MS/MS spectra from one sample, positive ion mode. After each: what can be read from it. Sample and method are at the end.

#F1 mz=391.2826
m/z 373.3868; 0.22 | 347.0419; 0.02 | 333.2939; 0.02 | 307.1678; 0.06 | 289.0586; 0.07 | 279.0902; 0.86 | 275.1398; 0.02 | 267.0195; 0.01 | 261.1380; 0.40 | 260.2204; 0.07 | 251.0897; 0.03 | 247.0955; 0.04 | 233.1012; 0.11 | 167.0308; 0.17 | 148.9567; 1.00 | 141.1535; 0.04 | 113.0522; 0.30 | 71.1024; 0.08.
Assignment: Best ion formula, uncertain: C24H39O4+. A better scan would help confirm this. Some main peaks are unassigned, so the spectrum may be mixed. Retention 1885 s.

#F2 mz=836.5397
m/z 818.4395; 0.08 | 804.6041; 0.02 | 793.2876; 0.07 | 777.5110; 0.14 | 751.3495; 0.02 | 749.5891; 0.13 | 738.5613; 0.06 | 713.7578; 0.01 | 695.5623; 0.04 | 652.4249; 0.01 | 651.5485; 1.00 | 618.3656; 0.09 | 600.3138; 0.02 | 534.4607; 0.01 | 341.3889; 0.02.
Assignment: C46H79NO10P+; most likely C46H78NO10P as [M+H]+. No structure assigned. Likely class: Glycerophospholipids. A better scan would help confirm this. Retention 1887 s.

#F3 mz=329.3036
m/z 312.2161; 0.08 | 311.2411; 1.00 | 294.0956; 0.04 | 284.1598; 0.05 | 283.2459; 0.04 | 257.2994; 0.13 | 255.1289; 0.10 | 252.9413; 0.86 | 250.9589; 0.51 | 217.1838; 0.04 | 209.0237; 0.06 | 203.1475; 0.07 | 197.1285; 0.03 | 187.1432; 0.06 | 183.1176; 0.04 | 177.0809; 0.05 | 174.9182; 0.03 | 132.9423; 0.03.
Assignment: Best ion formula, uncertain: C20H41O3+. Some main peaks are unassigned, so the spectrum may be mixed. Retention 1888 s.

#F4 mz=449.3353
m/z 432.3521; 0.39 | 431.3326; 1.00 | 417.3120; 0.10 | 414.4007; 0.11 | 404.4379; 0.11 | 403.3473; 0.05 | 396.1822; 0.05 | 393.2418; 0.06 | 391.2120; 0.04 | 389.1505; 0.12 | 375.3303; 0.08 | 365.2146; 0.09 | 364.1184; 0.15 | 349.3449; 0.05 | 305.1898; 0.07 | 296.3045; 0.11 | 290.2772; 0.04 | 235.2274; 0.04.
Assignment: Best ion formula, uncertain: C26H45N2O4+. Retention 1894 s.

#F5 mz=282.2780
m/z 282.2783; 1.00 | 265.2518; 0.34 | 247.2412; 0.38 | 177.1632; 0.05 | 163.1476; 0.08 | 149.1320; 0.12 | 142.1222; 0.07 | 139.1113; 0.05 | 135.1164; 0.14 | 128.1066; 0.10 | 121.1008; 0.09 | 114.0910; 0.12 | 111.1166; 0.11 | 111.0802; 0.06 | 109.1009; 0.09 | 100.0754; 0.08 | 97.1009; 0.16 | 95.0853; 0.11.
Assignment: A weak lead: FA 18:1 amide, C18H35NO, [M+H]+. Retention 1898 s.

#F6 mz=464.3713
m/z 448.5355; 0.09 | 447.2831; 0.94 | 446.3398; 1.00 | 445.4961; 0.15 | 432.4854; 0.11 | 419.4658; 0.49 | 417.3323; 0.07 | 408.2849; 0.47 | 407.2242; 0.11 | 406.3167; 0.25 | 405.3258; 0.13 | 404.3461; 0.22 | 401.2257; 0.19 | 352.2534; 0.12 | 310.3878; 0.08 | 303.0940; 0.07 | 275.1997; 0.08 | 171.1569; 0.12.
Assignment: Best ion formula, uncertain: C28H50NO4+. Retention 1900 s.

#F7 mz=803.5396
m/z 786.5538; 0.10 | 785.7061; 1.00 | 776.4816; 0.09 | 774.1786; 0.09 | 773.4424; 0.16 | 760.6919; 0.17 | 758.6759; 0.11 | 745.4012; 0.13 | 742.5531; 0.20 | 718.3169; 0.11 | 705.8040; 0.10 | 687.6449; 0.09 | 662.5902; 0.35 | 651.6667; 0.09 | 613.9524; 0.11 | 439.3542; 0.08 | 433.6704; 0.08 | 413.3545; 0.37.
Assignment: Best ion formula, uncertain: C48H76NaO8+. A better scan would help confirm this. Retention 1906 s.

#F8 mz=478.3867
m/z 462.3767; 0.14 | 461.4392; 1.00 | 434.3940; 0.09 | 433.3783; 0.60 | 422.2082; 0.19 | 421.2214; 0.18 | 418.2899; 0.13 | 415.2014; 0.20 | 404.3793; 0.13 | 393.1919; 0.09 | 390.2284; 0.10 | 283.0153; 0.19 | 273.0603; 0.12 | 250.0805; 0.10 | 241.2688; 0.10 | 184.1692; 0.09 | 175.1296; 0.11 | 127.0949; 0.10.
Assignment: Best ion formula, uncertain: C29H52NO4+. A better scan would help confirm this. Retention 1909 s.

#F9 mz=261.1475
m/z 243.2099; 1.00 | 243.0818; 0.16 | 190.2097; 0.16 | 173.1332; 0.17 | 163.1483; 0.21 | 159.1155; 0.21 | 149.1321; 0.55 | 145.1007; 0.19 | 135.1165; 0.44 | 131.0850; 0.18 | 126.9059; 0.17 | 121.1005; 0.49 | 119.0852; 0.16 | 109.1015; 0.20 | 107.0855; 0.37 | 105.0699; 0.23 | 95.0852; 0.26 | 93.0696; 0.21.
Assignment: Best ion formula, uncertain: C16H21O3+. Retention 1910 s.

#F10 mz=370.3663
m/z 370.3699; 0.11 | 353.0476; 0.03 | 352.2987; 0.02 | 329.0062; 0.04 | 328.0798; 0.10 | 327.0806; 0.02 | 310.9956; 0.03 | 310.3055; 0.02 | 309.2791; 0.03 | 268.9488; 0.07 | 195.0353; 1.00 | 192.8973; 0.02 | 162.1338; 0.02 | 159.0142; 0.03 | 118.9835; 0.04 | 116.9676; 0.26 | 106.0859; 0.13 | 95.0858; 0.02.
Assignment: Best ion formula, uncertain: C23H48NO2+. A better scan would help confirm this. Some main peaks are unassigned, so the spectrum may be mixed. Retention 1916 s.

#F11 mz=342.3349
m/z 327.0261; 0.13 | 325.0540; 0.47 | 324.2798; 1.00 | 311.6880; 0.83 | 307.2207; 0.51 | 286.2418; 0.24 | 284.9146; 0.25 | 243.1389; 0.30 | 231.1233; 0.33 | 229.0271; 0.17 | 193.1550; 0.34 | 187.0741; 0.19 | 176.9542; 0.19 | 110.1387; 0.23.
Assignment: Best ion formula, uncertain: C21H44NO2+. Some main peaks are unassigned, so the spectrum may be mixed. Retention 1918 s.

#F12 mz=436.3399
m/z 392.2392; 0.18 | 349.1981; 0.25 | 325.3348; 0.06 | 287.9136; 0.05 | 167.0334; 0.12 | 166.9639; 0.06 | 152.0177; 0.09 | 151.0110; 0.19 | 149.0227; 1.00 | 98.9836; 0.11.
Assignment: C26H46NO4+; most likely C26H42O4 as [M+NH4]+. No structure assigned. Likely class: Benzene and substituted derivatives. A better scan would help confirm this. Retention 1922 s.
Chance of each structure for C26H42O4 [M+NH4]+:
Dinonyl phthalate, CCCCCCCCCOC(=O)c1ccccc1C(=O)OCCCCCCCCC (0.07)
dinonan-2-yl benzene-1,3-dicarboxylate, CCCCCCCC(C)OC(=O)c1cccc(C(=O)OC(C)CCCCCCC)c1 (0.03)
something else (0.90)

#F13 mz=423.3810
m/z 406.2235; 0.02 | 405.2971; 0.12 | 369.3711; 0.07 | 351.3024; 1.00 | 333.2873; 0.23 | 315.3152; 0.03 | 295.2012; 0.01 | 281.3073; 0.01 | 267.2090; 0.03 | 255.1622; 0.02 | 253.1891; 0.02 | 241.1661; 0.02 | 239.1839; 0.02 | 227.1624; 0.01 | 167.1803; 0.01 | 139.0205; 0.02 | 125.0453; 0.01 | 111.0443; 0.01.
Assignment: Best ion formula, uncertain: C27H51O3+. A better scan would help confirm this. Some main peaks are unassigned, so the spectrum may be mixed. Retention 1926 s.

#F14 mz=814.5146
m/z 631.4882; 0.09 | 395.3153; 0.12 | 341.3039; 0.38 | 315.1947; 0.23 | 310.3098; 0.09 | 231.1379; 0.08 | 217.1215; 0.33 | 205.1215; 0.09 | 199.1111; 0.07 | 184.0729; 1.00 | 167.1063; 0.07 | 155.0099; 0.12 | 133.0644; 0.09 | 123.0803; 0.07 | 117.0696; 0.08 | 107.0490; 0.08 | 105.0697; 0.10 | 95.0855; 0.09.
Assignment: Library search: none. Formula: undetermined. Small ions: 123.0803 C8H11O+, 117.0696 C9H9+, 107.0490 C7H7O+, 105.0697 C8H9+, 95.0855 C7H11+. Retention 1933 s.

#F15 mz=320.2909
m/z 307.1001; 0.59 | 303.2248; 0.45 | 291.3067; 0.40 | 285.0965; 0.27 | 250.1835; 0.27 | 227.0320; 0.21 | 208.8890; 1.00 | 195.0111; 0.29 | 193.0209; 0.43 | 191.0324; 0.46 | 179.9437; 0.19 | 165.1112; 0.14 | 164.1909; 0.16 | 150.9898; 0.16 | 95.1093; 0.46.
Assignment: Best ion formula, uncertain: C19H39NNaO+. A better scan would help confirm this. Retention 1939 s.

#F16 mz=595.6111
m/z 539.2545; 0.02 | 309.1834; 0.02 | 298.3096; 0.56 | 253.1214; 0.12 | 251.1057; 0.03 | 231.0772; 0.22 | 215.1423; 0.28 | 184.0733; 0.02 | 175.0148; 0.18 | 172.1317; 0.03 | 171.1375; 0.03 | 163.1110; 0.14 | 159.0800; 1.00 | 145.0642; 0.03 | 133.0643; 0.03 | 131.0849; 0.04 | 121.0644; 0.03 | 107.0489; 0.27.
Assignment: Best ion formula, uncertain: C38H79N2O2+. Retention 1939 s.

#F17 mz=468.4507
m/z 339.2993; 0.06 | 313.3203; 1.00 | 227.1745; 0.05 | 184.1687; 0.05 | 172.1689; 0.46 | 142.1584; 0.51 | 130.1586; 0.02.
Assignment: Best ion formula, uncertain: C28H58N3O2+. Likely class: Carboxylic acids and derivatives. Retention 1949 s.

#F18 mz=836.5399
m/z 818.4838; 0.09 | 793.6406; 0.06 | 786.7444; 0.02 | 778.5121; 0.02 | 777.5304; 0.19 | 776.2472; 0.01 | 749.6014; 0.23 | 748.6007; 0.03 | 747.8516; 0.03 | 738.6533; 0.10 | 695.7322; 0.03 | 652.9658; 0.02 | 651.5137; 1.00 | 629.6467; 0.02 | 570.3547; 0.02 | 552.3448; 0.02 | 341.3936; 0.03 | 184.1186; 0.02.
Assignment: C46H79NO10P+; most likely C46H78NO10P as [M+H]+. No structure assigned. Likely class: Glycerophospholipids. A better scan would help confirm this. Retention 1956 s.

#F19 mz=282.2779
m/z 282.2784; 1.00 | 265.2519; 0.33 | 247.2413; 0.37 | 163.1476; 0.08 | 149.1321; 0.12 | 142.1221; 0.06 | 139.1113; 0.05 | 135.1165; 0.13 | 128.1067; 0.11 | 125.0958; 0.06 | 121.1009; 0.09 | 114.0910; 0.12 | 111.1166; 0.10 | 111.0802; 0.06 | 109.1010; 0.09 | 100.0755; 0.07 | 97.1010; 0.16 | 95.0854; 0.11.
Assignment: A weak lead: FA 18:1 amide, C18H35NO, [M+H]+. Retention 1959 s.

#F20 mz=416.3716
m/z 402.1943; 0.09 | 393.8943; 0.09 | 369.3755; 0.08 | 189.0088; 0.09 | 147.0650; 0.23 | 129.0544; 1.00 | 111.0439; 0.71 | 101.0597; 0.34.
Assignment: C24H50NO4+; most likely C24H46O4 as [M+NH4]+. No structure assigned. Likely class: Fatty Acyls. Retention 1959 s.
Chance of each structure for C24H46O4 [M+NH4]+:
bis(7-methyloctyl) hexanedioate, CC(C)CCCCCCOC(=O)CCCCC(=O)OCCCCCCC(C)C (0.10)
dinonyl hexanedioate, CCCCCCCCCOC(=O)CCCCC(=O)OCCCCCCCCC (0.04)
something else (0.86)

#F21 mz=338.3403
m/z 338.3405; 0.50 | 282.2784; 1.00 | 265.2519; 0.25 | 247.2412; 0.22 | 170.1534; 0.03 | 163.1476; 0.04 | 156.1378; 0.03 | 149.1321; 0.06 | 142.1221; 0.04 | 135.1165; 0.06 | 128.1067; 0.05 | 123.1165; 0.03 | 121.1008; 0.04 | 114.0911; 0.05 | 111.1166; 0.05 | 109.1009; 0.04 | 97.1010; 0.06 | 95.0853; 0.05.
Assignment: C22H44NO+; most likely C22H43NO as [M+H]+. No structure assigned. Retention 1965 s.
Chance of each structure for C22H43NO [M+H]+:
N-tert-butyloctadec-9-enamide, CCCCCCCCC=CCCCCCCCC(=O)NC(C)(C)C (0.12)
something else (0.88)

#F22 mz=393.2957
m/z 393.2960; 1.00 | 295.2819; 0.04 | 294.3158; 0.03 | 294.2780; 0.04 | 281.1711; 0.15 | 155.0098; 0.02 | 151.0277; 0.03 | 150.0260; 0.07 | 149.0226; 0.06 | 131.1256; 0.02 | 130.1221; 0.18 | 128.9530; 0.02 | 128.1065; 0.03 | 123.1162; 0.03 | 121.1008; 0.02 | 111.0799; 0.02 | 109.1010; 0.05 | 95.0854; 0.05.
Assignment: Best ion formula, uncertain: C22H42NaO4+. Retention 1970 s.

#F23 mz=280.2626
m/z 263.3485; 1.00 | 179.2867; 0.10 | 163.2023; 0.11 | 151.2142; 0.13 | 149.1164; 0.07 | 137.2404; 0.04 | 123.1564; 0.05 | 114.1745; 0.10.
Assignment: Best ion formula, uncertain: C18H34NO+. Some main peaks are unassigned, so the spectrum may be mixed. Retention 1974 s.

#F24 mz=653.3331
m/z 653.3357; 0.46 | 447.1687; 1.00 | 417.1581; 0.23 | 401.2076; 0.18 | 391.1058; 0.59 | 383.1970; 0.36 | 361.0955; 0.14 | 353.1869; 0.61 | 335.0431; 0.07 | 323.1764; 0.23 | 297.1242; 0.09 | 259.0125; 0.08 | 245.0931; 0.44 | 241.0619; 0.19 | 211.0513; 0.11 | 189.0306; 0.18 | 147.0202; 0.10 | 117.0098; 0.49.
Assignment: Best ion formula, uncertain: C34H55O8P2+. Retention 1982 s.

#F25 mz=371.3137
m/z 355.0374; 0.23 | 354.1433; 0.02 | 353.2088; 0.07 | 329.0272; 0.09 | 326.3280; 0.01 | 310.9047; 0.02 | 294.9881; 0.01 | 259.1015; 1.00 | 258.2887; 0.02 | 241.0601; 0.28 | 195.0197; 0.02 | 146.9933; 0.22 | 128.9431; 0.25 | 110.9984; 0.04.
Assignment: Composition C22H43O4+; not identified further. A better scan would help confirm this. Some main peaks are unassigned, so the spectrum may be mixed. Retention 1984 s.

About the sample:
Species: Mus musculus
MS platform: LTQ Orbitrap Velos
Time: 6 days
Method: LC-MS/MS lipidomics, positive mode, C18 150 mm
Material: brain cortex
Extract: MPLEx chloroform/methanol, lipid phase
Treatment: wild-type West Nile virus
Strain: C57BL/6J
Study: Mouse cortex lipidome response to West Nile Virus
